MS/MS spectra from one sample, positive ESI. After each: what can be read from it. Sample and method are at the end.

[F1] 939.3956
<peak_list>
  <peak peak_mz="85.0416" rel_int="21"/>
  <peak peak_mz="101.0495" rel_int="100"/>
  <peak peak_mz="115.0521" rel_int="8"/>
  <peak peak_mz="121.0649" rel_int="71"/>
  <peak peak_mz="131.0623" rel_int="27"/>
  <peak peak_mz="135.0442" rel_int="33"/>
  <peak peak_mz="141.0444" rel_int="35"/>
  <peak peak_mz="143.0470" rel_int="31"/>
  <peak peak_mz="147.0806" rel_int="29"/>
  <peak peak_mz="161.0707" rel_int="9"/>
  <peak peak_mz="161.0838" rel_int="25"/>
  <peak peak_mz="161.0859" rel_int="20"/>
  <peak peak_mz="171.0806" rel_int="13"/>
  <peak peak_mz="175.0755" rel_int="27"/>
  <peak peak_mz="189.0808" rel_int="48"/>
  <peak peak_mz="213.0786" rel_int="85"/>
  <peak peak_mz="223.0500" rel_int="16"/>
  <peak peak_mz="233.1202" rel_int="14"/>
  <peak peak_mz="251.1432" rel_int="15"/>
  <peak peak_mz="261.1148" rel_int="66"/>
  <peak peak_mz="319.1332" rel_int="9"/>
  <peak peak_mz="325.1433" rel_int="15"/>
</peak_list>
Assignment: Small ions: 141.0444 C9H5N2+, 121.0649 C8H9O+. tR 5.4 min.

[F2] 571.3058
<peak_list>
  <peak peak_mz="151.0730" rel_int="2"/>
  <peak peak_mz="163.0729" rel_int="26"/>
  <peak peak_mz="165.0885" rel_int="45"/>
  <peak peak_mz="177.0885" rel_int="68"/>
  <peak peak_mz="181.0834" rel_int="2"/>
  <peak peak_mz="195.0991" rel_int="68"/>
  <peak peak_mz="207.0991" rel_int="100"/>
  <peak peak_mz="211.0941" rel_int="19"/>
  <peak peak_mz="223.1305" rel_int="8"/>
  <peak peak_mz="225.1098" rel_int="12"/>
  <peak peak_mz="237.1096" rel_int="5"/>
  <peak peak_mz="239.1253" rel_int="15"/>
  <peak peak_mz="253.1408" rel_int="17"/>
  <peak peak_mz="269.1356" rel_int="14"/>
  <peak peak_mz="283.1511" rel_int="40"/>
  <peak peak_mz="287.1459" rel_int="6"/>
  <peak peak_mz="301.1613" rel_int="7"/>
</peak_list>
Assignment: Tentative formulas, best first: C27H48NaO11+ 0.09. tR 5.4 min.

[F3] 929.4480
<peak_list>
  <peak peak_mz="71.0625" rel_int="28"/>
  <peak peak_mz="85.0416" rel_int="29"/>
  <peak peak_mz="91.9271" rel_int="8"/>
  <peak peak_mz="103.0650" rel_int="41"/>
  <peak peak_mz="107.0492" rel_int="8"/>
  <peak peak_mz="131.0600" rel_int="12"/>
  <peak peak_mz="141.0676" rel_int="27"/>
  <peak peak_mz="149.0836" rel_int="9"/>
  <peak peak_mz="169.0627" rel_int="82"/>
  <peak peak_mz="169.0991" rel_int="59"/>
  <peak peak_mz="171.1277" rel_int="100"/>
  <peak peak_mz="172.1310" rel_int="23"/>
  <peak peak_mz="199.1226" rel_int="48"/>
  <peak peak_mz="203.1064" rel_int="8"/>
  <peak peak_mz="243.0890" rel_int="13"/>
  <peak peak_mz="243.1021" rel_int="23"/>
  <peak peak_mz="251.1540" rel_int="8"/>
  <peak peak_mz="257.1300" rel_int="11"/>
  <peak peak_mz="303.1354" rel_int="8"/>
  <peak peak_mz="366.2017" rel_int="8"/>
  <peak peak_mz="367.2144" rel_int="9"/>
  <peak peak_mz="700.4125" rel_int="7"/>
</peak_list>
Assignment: Small ions: 131.0600 C8H7N2+, 107.0492 C7H7O+. tR 5.7 min.

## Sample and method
Source: Methylobacter tundripaludum
Mass spectrometer: Q-Exactive
Preparation in this study: Q-Exactive LC-MS/MS with collision energy 15 or stepped; HPLC fractions of extract re-analysed.
This injection: treatment: 15N-labelled nitrogen source; genotype: wild type
Data set: Methylobacter Natural Product Discovery
Accession: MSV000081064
